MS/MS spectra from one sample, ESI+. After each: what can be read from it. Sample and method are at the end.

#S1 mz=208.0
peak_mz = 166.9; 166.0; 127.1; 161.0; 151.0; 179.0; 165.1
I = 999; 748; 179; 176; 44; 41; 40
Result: Likely inorganic or metal-containing ion. This scan alone may not settle the call. (p = 0.71). It comes off at 21.6 min.

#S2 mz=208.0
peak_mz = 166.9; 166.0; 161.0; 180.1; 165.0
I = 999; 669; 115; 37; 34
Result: Likely inorganic or metal-containing ion. This scan alone may not settle the call. (p = 0.77). It comes off at 21.6 min.

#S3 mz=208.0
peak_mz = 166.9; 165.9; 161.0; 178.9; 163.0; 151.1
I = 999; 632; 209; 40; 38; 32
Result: Likely inorganic or metal-containing ion. This scan alone may not settle the call. (p = 0.78). It comes off at 21.6 min.

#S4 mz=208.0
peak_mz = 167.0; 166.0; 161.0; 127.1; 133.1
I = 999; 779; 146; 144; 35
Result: Likely inorganic or metal-containing ion. This scan alone may not settle the call. (p = 0.76). It comes off at 21.6 min.

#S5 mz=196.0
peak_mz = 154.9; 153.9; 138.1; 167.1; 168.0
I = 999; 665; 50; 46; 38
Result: Likely inorganic or metal-containing ion. This scan alone may not settle the call. (p = 0.78). It comes off at 21.7 min.

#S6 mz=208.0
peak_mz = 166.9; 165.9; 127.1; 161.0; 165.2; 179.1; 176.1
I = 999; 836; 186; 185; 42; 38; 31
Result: Likely inorganic or metal-containing ion. This scan alone may not settle the call. (p = 0.76). It comes off at 21.7 min.

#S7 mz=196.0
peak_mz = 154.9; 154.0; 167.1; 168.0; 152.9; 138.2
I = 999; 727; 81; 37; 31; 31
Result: Likely inorganic or metal-containing ion. (p = 0.80). It comes off at 21.7 min.

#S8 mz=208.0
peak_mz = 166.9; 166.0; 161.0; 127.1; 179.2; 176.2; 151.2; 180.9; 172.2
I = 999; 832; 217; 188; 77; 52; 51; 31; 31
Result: Likely inorganic or metal-containing ion. This scan alone may not settle the call. (p = 0.76). It comes off at 21.7 min.

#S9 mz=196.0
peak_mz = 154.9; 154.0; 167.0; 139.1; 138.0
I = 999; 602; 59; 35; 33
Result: Likely inorganic or metal-containing ion. This scan alone may not settle the call. (p = 0.76). It comes off at 21.7 min.

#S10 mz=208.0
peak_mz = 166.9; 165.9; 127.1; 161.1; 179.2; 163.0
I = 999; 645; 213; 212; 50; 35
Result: Likely inorganic or metal-containing ion. This scan alone may not settle the call. (p = 0.78). It comes off at 21.7 min.

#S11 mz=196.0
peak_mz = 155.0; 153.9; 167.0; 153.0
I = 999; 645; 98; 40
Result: Likely inorganic or metal-containing ion. (p = 0.65). It comes off at 21.7 min.

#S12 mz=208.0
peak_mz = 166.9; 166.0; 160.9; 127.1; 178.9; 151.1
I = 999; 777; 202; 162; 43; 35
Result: Likely inorganic or metal-containing ion. (p = 0.65). It comes off at 21.7 min.

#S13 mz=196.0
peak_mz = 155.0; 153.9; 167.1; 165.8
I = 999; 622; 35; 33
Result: Likely inorganic or metal-containing ion. This scan alone may not settle the call. (p = 0.78). It comes off at 21.7 min.

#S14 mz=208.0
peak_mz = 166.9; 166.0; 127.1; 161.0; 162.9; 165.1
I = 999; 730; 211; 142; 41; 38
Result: Likely inorganic or metal-containing ion. (p = 0.80). It comes off at 21.7 min.

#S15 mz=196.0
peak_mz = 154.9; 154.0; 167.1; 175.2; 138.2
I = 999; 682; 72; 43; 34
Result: Likely inorganic or metal-containing ion. (p = 0.65). It comes off at 21.7 min.

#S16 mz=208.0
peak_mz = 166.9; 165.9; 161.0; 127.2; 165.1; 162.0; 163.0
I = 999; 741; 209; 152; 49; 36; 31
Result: Likely inorganic or metal-containing ion. (p = 0.80). It comes off at 21.8 min.

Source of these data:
Organism: Thalassiosira pseudonana
Instrument: Thermo Scientific LTQ FT Ultra
Preparation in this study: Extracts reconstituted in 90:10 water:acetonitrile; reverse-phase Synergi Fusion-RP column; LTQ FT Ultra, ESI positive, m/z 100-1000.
Sample: method: reverse phase LC, LTQ FT Ultra, ESI positive; extract: 90:10 water:acetonitrile
Title: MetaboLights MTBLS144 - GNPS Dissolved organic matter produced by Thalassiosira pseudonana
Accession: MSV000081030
